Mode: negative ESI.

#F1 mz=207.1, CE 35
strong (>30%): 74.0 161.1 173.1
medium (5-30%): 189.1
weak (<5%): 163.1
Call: Best ion formula, uncertain: C10H11N2OS-. Possibly formed in the source. It comes off at 28.2 min.

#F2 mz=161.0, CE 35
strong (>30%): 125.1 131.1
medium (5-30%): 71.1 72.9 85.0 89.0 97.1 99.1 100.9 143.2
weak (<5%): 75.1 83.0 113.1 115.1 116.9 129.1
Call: Best ion formula, uncertain: C6H3Cl2O-. This scan alone may not settle the call. It comes off at 28.2 min.

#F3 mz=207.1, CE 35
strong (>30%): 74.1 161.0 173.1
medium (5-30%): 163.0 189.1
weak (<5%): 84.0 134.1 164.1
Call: Best ion formula, uncertain: C10H11N2OS-. Possibly formed in the source. It comes off at 28.2 min.

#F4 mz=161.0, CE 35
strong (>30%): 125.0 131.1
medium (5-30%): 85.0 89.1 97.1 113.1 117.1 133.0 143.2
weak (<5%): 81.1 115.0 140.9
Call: Best ion formula, uncertain: C6H3Cl2O-. This scan alone may not settle the call. It comes off at 28.2 min.

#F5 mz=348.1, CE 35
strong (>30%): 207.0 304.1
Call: Tentatively Ampicillin, CC1(C)SC2C(NC(=O)C(N)c3ccccc3)C(=O)N2C1C(=O)O or a related isomer (C16H19N3O4S, [M-H]-). This scan alone may not settle the call. It comes off at 28.2 min.
Chance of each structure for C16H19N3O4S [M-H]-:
Ampicillin, CC1(C)SC2C(NC(=O)C(N)c3ccccc3)C(=O)N2C1C(=O)O 0.56
CC1(C)SC2CN(NC(=O)Cc3ccccc3)C(=O)N2C1C(=O)O 0.06
Penicillin T, CC1(C)SC2C(NC(=O)Cc3ccc(N)cc3)C(=O)N2C1C(=O)O 0.06
cephradine, CC1=C(C(=O)O)N2C(=O)C(NC(=O)C(N)C3=CCC=CC3)C2SC1 0.04
none of these 0.28

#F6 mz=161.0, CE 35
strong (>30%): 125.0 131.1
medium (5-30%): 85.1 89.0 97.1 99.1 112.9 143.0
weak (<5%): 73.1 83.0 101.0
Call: Best ion formula, uncertain: C6H3Cl2O-. This scan alone may not settle the call. It comes off at 28.2 min.

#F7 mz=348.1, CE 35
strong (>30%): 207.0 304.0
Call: Tentatively Ampicillin, CC1(C)SC2C(NC(=O)C(N)c3ccccc3)C(=O)N2C1C(=O)O or a related isomer (C16H19N3O4S, [M-H]-). This scan alone may not settle the call. It comes off at 28.2 min.
Chance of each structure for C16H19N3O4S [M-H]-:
Ampicillin, CC1(C)SC2C(NC(=O)C(N)c3ccccc3)C(=O)N2C1C(=O)O 0.56
CC1(C)SC2CN(NC(=O)Cc3ccccc3)C(=O)N2C1C(=O)O 0.06
Penicillin T, CC1(C)SC2C(NC(=O)Cc3ccc(N)cc3)C(=O)N2C1C(=O)O 0.06
cephradine, CC1=C(C(=O)O)N2C(=O)C(NC(=O)C(N)C3=CCC=CC3)C2SC1 0.04
none of these 0.28

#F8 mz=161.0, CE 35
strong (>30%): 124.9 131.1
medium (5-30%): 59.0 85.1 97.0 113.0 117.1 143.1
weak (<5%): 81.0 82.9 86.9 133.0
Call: Best ion formula, uncertain: C6H3Cl2O-. This scan alone may not settle the call. It comes off at 28.3 min.

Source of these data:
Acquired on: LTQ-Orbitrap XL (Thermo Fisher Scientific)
Sample metadata: a blank or control run
Dataset: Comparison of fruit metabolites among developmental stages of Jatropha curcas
